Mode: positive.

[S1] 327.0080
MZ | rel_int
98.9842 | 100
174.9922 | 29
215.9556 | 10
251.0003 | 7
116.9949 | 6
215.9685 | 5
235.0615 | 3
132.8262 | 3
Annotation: Ion formula probably C9H19Cl3O4P+. Class: Organic phosphoric acids and derivatives. Estimated probability 0.88. RT 760 s.
Candidates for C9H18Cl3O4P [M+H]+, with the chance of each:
0.30 Tris(1-chloro-2-propyl)phosphate, CC(CCl)OP(=O)(OC(C)CCl)OC(C)CCl
0.04 Tris(2-chloropropyl) phosphate, CC(Cl)COP(=O)(OCC(C)Cl)OCC(C)Cl
0.66 something else

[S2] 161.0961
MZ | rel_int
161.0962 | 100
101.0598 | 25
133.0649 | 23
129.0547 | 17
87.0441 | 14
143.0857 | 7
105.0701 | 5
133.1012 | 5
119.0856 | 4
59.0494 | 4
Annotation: Composition C11H13O+; not identified further. RT 744 s.

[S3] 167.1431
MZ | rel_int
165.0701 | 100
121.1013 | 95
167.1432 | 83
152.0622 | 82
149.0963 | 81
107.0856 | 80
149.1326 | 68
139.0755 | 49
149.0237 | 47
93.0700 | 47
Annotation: Composition C11H19O+; not identified further. RT 771 s.

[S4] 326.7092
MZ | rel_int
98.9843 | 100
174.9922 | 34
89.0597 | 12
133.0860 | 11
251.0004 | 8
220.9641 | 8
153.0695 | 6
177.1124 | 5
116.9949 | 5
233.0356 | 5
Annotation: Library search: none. Formula: undetermined. Low-mass fragments fit 89.0597 C4H9O2+. RT 748 s.

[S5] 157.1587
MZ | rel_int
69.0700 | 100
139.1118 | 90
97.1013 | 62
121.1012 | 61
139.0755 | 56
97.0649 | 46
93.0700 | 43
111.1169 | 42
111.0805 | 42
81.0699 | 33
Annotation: Ion C10H21O+, likely [M+H]+ of C10H20O; structure open. RT 731 s.

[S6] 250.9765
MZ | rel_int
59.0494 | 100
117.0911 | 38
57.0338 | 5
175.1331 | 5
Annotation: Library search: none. Formula: undetermined. RT 734 s.

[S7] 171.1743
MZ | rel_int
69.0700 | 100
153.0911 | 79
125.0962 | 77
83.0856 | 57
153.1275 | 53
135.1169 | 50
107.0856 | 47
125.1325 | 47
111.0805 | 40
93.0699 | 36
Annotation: Ion C11H23O+, likely [M+H]+ of C11H22O; structure open. Much of the strong signal is not assigned to this ion. RT 740 s.

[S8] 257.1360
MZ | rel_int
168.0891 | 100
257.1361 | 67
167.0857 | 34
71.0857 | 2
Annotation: Ion formula probably C11H22NaO5+. Another ion of the same compound would help confirm this. Much of the strong signal is not assigned to this ion. RT 770 s.

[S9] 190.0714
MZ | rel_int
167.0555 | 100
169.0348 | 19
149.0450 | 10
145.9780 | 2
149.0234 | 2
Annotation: Reads as siloxane background ion. Estimated probability 0.95. RT 743 s.

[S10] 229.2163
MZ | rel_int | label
141.0912 | 100 | 
89.0598 | 81 | 
95.0856 | 77 | C7H11+
83.0856 | 62 | C6H11+
123.0805 | 60 | 
129.0545 | 50 | 
101.0598 | 46 | C5H9O2+
147.0651 | 46 | 
109.1011 | 42 | C8H13+
211.1327 | 42 | 
Annotation: Ion C14H29O2+, likely [M+H]+ of C14H28O2; structure open. Estimated probability 0.95. RT 737 s.

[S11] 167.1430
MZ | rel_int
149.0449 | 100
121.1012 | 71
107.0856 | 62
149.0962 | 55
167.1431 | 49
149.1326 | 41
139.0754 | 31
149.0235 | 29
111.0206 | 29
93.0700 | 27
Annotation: Composition C11H19O+; not identified further. RT 748 s.

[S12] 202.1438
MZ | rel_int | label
184.1333 | 100 | C10H18NO2+ (H2O lost)
121.1013 | 22 | C9H13+ (CH7NO3 lost)
139.1120 | 19 | C9H15O+ (CH5NO2 lost)
167.1067 | 19 | C10H15O2+ (H2O + NH3 lost)
149.0963 | 12 | C10H13O+ (2 H2O + NH3 lost)
156.1385 | 11 | C9H18NO+ (CH2O2 lost)
138.1278 | 8 | C9H16N+ (CH2O2 + H2O lost)
185.1170 | 7 | C10H17O3+ (NH3 lost)
97.1011 | 6 | C7H13+
185.1530 | 5 | 
Annotation: [M+H]+ of C10H19NO3; best candidate, uncertain: 10-amino-10-oxodecanoic acid, NC(=O)CCCCCCCCC(=O)O. Class: Fatty Acyls. Estimated probability 0.60. RT 758 s.
Candidates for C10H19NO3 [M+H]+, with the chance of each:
0.60 10-amino-10-oxodecanoic acid, NC(=O)CCCCCCCCC(=O)O
0.08 8-amino-3,6-dimethyl-8-oxooctanoic acid, CC(CCC(C)CC(=O)O)CC(N)=O
0.32 something else

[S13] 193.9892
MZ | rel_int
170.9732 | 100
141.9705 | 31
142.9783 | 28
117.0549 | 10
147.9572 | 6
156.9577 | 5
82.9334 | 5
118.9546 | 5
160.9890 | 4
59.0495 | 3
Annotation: Reads as inorganic or metal-containing ion. Estimated probability 0.80. RT 734 s.

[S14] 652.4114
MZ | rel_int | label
133.0860 | 100 | C6H13O3+ (piece *CCOCCOCCO)
89.0598 | 90 | C4H9O2+ (piece *CCOCCO)
177.1127 | 37 | C8H17O4+ (piece *CCOCCOCCOCCO)
635.3835 | 21 | C28H59O15+ (NH3 lost)
87.0441 | 15 | C4H7O2+
260.7309 | 7 | 
283.1743 | 6 | C12H27O7+ (piece *OCCOCCOCCOCCOCCOCCO)
331.3398 | 6 | 
52.0786 | 5 | 
214.1439 | 5 | C11H20NO3+
Annotation: Likely HO-PEG14-OH, OCCOCCOCCOCCOCCOCCOCCOCCOCCOCCOCCOCCOCCOCCO (C28H58O15, [M+NH4]+). Class: Organooxygen compounds. Estimated probability 0.83. RT 747 s.
Candidates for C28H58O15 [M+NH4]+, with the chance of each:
0.83 HO-PEG14-OH, OCCOCCOCCOCCOCCOCCOCCOCCOCCOCCOCCOCCOCCOCCO
0.17 something else

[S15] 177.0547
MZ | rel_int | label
149.0235 | 100 | C8H5O3+ (C2H4 lost)
159.0806 | 13 | 
101.0598 | 10 | 
131.0857 | 9 | 
146.9614 | 5 | 
159.1169 | 4 | 
121.1012 | 4 | 
177.0545 | 4 | C10H9O3+ precursor
117.0699 | 3 | 
59.0494 | 3 | 
Annotation: [M+H-H2O]+ of C10H10O4; a weak lead is Monoethyl phthalate, CCOC(=O)c1ccccc1C(=O)O or something close to it. Estimated probability 0.61. RT 737 s.
Candidates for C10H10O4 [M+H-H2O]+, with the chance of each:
0.27 Monoethyl phthalate, CCOC(=O)c1ccccc1C(=O)O
0.73 something else

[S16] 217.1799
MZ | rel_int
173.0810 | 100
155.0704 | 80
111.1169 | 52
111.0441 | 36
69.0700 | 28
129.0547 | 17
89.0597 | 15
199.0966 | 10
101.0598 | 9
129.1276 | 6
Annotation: Ion C12H25O3+, likely [M+H]+ of C12H24O3; structure open. RT 771 s.

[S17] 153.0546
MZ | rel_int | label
111.0441 | 100 | C6H7O2+ (C2H2O lost)
125.0598 | 81 | C7H9O2+ (CO lost)
153.0548 | 75 | C8H9O3+ precursor
135.1169 | 37 | 
109.1013 | 33 | 
107.0856 | 31 | 
93.0700 | 26 | 
97.0649 | 24 | C6H9O+ (C2O2 lost)
121.0285 | 24 | C7H5O2+ (CH4O lost)
95.0856 | 16 | 
Annotation: Ion C8H9O3+, likely [M+H]+ of C8H8O3; structure open. Estimated probability 0.75. RT 770 s.

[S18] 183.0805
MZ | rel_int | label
105.0336 | 100 | C7H5O+ (C6H6 lost)
183.0806 | 56 | C13H11O+ precursor
95.0856 | 15 | 
123.1169 | 11 | 
109.1013 | 10 | 
98.9842 | 9 | 
123.0806 | 9 | 
165.0911 | 9 | 
165.1276 | 8 | 
137.0962 | 8 | 
Annotation: [M+H]+ of C13H10O; a weak lead is Benzophenone, O=C(c1ccccc1)c1ccccc1 or something close to it. Estimated probability 0.50. RT 742 s.
Candidates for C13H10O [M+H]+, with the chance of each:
0.36 Benzophenone, O=C(c1ccccc1)c1ccccc1
0.64 something else

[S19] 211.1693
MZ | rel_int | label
105.0336 | 100 | 
211.1696 | 64 | C13H23O2+ precursor
109.1013 | 34 | C8H13+
95.0856 | 23 | C7H11+
175.1484 | 19 | C13H19+ (2 H2O lost)
123.1170 | 18 | C9H15+ (C4H8O2 lost)
165.0911 | 16 | 
193.1229 | 16 | 
193.1590 | 15 | C13H21O+ (H2O lost)
137.0964 | 15 | C9H13O+ (C4H10O lost)
Annotation: Composition C13H23O2+; not identified further. Estimated probability 1.00. RT 735 s.

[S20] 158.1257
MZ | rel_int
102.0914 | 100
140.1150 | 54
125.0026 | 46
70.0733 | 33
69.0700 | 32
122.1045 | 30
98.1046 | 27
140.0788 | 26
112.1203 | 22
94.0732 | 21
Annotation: Composition C9H17O2+; not identified further. What was isolated is the M+1 isotope of that ion. RT 765 s.

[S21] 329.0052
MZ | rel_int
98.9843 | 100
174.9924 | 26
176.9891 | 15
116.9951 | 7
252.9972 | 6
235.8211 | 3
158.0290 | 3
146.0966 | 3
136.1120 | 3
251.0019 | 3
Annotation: Ion formula probably C9H19Cl3O4P+. What was isolated is the M+2 isotope of that ion. Estimated probability 0.83. RT 737 s.

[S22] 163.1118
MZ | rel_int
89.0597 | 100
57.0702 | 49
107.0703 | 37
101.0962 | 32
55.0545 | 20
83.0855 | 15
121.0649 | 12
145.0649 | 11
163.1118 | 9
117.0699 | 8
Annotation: Composition C11H15O+; not identified further. RT 742 s.

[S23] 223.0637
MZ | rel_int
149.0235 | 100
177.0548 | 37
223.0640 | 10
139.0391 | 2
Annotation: Probably not a sample metabolite as such: calcium adduct ion, CaC10H15O3+. Estimated probability 0.57. RT 733 s.

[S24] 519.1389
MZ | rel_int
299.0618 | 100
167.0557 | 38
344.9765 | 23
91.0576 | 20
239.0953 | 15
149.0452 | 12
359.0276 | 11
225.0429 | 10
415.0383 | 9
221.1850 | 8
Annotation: Reads as siloxane background ion. Estimated probability 0.95. RT 742 s.

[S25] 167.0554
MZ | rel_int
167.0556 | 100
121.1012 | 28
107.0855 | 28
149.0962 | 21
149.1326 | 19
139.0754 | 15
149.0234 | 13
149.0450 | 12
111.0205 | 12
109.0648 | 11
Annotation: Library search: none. Formula: undetermined. Mass differences fit H2O to 149.0450. Low-mass fragments fit 149.0450 C5H9O5+. RT 766 s.

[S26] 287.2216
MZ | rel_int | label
111.1169 | 100 | C8H15+
69.0700 | 31 | C5H9+
216.2485 | 20 | 
199.1690 | 10 | C12H23O2+ (C4H8O2 lost)
203.1283 | 8 | C10H19O4+ (C6H12 lost)
57.0702 | 6 | C4H9+
232.0487 | 5 | 
71.0492 | 4 | C4H7O+
55.0547 | 4 | 
95.9478 | 4 | 
Annotation: [M+H]+ of C16H30O4; probably 2,2,4-Trimethyl-1,3-pentadienol diisobutyrate, CC(C)C(=O)OCC(C)(C)C(OC(=O)C(C)C)C(C)C or a near isomer. Class: Carboxylic acids and derivatives. Estimated probability 0.72. RT 768 s.
Candidates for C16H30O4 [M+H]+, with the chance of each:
0.45 2,2,4-Trimethyl-1,3-pentadienol diisobutyrate, CC(C)C(=O)OCC(C)(C)C(OC(=O)C(C)C)C(C)C
0.55 something else

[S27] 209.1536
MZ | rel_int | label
209.1537 | 100 | C13H21O2+ precursor
191.1796 | 24 | 
135.1168 | 20 | C10H15+ (C3H6O2 lost)
191.1428 | 20 | C13H19O+ (H2O lost)
121.1012 | 19 | C9H13+ (C4H8O2 lost)
153.0910 | 16 | C9H13O2+ (C4H8 lost)
95.0855 | 16 | C7H11+
149.1326 | 15 | C11H17+ (C2H4O2 lost)
153.1273 | 14 | C10H17O+ (C3H4O lost)
173.1325 | 13 | C13H17+ (2 H2O lost)
Annotation: Composition C13H21O2+; not identified further. Estimated probability 1.00. RT 766 s.

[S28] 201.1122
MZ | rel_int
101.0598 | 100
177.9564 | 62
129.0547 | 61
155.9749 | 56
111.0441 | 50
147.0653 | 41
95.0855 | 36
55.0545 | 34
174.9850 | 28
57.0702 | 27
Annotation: Possibly a dimer of the ion at 101.0598. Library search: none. Formula: undetermined. Mass differences fit C6H10O4 to 55.0545. Low-mass fragments fit 147.0653 C6H11O4+, 129.0547 C6H9O3+, 111.0441 C6H7O2+, 101.0598 C5H9O2+, 95.0855 C7H11+, 57.0702 C4H9+, 55.0545 C4H7+. RT 734 s.

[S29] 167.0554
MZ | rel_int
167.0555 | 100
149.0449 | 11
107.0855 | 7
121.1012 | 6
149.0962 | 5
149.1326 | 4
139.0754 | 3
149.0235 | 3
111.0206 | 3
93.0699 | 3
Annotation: Reads as siloxane background ion. This scan alone may not settle the call. Estimated probability 0.93. RT 740 s.

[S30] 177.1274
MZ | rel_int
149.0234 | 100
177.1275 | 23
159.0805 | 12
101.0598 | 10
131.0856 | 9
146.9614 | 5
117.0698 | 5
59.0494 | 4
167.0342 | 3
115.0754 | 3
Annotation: Composition C12H17O+; not identified further. This scan alone may not settle the call. Much of the strong signal is not assigned to this ion. RT 744 s.

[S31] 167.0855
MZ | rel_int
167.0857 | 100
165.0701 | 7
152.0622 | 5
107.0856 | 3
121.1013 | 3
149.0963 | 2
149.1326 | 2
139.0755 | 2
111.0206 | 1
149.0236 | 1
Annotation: Ion formula probably C13H11+. RT 769 s.

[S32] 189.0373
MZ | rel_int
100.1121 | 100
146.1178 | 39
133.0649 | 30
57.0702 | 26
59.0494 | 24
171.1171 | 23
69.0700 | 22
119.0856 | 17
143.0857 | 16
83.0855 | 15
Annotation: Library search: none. Formula: undetermined. Low-mass fragments fit 59.0494 C3H7O+. RT 746 s.

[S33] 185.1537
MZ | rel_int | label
167.1068 | 100 | 
69.0700 | 84 | C5H9+
121.1012 | 82 | C9H13+ (C2H8O2 lost)
107.0856 | 80 | C8H11+ (C3H10O2 lost)
139.1119 | 75 | C9H15O+ (C2H6O lost)
83.0856 | 72 | C6H11+
149.1326 | 68 | C11H17+ (2 H2O lost)
97.1013 | 63 | C7H13+ (C4H8O2 lost)
185.1538 | 58 | C11H21O2+ precursor
167.1431 | 55 | C11H19O+ (H2O lost)
Annotation: Composition C11H21O2+; not identified further. Estimated probability 1.00. RT 733 s.

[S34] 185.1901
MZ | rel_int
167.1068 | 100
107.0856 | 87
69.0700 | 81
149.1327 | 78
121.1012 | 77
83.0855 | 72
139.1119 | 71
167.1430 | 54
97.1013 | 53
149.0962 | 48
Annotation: Ion C12H25O+, likely [M+H]+ of C12H24O; structure open. Much of the strong signal is not assigned to this ion. RT 736 s.

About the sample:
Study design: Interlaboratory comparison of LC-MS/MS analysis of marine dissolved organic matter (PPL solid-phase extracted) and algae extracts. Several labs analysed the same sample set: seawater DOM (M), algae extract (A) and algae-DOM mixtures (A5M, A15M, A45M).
Method: laboratory 24
Run type: blank
Data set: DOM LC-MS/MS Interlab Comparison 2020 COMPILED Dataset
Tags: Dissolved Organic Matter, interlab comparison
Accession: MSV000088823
